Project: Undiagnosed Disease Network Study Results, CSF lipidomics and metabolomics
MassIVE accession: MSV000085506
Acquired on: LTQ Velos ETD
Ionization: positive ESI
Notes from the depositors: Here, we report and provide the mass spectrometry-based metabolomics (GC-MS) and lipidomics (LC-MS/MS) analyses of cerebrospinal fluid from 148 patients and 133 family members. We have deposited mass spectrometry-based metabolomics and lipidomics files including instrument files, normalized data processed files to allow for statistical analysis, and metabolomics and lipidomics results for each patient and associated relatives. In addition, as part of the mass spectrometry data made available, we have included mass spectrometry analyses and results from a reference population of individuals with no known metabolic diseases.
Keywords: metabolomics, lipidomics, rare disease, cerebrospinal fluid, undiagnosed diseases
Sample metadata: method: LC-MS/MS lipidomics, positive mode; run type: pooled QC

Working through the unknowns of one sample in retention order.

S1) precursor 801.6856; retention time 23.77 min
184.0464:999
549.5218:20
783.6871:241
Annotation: Tentative composition C46H94N2O6P+.

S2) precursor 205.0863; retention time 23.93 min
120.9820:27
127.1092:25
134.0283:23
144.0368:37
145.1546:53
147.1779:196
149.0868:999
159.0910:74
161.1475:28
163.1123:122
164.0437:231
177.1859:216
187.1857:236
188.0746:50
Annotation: Ion formula C12H13O3+; adduct and structure open. A better scan would help confirm this. Some main peaks are unassigned, so the spectrum may be mixed.

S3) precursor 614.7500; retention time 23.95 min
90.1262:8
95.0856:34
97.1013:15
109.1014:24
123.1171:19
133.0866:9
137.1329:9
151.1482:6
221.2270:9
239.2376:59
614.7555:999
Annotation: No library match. No confident formula. Fragments with one fitting formula: 151.1482 C11H19+, 137.1329 C10H17+, 133.0866 C6H13O3+, 123.1171 C9H15+, 109.1014 C8H13+, 97.1013 C7H13+, 95.0856 C7H11+. Commonly read as 133.0866 (polyethylene glycol unit), though other structures fit.

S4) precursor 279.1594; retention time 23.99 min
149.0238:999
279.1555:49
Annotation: Ion C16H23O4+, likely [M+H]+ of C16H22O4; structure open. Confidence 0.80.
Structure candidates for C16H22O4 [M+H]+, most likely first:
Octyl hydrogen phthalate, CCCCCCCCOC(=O)c1ccccc1C(=O)O: 0.26
Dibutyl phthalate, CCCCOC(=O)c1ccccc1C(=O)OCCCC: 0.07
Diisobutyl phthalate, CC(C)COC(=O)c1ccccc1C(=O)OCC(C)C: 0.07
something else: 0.60
Peaks:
149.0238 C8H5O3+

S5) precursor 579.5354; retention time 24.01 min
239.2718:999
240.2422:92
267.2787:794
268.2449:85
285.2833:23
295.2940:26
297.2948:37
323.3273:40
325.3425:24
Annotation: Ion formula C37H71O4+; adduct and structure open. A better scan would help confirm this.

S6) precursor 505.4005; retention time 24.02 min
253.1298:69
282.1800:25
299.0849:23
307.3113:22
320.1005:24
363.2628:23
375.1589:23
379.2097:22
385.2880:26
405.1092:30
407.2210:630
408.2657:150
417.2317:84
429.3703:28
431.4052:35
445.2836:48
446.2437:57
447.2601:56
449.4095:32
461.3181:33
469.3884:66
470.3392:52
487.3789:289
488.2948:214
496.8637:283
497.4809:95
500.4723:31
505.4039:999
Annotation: Tentative composition C30H53N2O4+. A better scan would help confirm this. Some main peaks are unassigned, so the spectrum may be mixed.

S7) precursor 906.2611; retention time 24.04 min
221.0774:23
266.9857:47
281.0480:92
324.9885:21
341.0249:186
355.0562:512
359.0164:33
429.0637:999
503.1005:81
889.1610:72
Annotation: Reads as siloxane background ion. A better scan would help confirm this. Confidence 0.93.

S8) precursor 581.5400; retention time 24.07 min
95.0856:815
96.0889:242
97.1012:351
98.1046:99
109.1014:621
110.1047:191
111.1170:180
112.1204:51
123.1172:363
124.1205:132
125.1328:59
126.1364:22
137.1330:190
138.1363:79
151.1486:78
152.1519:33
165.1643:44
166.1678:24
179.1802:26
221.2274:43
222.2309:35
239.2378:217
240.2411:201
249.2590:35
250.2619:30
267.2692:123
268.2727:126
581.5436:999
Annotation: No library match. No confident formula. Fragments with one fitting formula: 165.1643 C12H21+, 151.1486 C11H19+, 137.1330 C10H17+, 125.1328 C9H17+, 123.1172 C9H15+, 111.1170 C8H15+, 109.1014 C8H13+, 97.1012 C7H13+, 95.0856 C7H11+.
